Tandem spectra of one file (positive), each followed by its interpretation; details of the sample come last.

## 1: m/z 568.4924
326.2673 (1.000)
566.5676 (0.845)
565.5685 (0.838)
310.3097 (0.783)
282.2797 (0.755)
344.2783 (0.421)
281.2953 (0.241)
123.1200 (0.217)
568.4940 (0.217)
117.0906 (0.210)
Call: Tentative composition C34H66NO5+. Observed at 9.7 min.

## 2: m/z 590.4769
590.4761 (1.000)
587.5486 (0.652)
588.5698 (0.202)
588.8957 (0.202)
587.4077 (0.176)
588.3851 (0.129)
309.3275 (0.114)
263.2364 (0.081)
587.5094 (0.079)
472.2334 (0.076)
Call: Tentative composition C36H64NO5+. A better scan would help confirm this. Some main peaks are unassigned, so the spectrum may be mixed. Observed at 9.7 min.

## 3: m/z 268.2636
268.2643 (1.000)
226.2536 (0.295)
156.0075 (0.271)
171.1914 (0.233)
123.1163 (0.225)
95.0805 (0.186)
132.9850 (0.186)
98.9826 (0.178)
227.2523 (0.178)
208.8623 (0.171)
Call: Tentative composition C17H34NO+. Observed at 9.9 min.

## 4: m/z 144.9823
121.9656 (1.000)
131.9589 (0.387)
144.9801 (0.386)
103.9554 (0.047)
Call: Reads as inorganic or metal-containing ion. Observed at 9.9 min.

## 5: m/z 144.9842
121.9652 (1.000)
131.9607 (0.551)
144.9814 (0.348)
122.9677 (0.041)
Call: Reads as inorganic or metal-containing ion. A better scan would help confirm this. Observed at 10.1 min.

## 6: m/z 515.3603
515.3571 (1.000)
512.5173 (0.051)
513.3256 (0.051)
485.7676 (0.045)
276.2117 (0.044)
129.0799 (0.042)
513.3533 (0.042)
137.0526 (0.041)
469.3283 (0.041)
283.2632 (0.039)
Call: Tentative composition C28H51O8+. A better scan would help confirm this. Observed at 10.1 min.

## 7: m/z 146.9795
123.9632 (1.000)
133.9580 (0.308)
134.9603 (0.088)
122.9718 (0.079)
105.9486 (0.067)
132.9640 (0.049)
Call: Reads as inorganic or metal-containing ion. Observed at 10.2 min.

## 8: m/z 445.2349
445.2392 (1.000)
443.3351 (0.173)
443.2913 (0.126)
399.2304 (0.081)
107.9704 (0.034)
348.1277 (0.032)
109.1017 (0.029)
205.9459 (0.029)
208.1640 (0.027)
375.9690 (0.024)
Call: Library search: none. No confident formula. Neutral losses: CH2O2 to 399.2304. Small ions: 109.1017 C8H13+. Observed at 10.2 min.

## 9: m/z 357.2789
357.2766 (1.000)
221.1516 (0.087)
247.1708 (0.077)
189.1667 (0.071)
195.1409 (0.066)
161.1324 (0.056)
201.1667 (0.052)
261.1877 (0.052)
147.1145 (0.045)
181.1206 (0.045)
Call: Tentative composition C24H37O2+. Observed at 10.2 min.

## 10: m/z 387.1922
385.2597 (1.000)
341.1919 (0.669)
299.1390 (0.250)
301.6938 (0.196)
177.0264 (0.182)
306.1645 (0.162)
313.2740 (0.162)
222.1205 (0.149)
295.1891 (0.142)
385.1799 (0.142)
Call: Tentative composition C21H27N2O5+. A better scan would help confirm this. Observed at 10.2 min.

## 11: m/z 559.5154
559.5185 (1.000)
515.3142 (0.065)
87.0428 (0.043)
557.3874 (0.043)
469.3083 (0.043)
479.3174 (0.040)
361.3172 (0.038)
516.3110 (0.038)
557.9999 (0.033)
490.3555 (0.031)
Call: Tentative composition C34H68N2NaO2+. This ion alone may not settle the call. Observed at 10.4 min.

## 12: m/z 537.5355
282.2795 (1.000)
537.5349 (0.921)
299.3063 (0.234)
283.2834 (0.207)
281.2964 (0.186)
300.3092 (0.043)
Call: [M+H]+ of C34H68N2O2; a weak lead is N-[2-(hexadecanoylamino)ethyl]hexadecanamide, CCCCCCCCCCCCCCCC(=O)NCCNC(=O)CCCCCCCCCCCCCCC or something close to it. A better scan would help confirm this. Observed at 10.4 min.
Annotated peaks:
  282.2795 C18H36NO+
  299.3063 C18H39N2O+
  537.5349 C34H69N2O2+ (precursor)
Ranked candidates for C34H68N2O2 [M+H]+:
  N-[2-(hexadecanoylamino)ethyl]hexadecanamide, CCCCCCCCCCCCCCCC(=O)NCCNC(=O)CCCCCCCCCCCCCCC: 70%
  none of these: 30%

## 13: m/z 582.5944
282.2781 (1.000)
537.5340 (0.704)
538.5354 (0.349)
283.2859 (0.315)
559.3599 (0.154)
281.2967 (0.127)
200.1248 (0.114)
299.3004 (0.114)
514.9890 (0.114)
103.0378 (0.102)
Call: [M+NH4]+ of C36H72N2O2; a weak lead is N-[2-(hexadecanoylamino)ethyl]octadecanamide, CCCCCCCCCCCCCCCCCC(=O)NCCNC(=O)CCCCCCCCCCCCCCC or something close to it. A better scan would help confirm this. Observed at 10.4 min.
Annotated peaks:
  282.2781 C18H36NO+
  537.5340 C34H69N2O2+ loss of C2H7N
Ranked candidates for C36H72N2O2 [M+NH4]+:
  N-[2-(hexadecanoylamino)ethyl]octadecanamide, CCCCCCCCCCCCCCCCCC(=O)NCCNC(=O)CCCCCCCCCCCCCCC: 51%
  none of these: 49%

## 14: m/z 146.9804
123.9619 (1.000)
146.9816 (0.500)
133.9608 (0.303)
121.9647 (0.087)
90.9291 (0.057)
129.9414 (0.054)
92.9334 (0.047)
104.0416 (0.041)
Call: Reads as inorganic or metal-containing ion. Observed at 10.5 min.

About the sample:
Sample origin: Homo sapiens
Instrument: maXis
Study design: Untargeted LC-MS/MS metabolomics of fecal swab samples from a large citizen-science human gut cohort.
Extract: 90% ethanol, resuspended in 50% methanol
Clinical group: unhealthy (not otherwise specified)
Material: feces
Dataset: AmericanGut3K dataset
Accession: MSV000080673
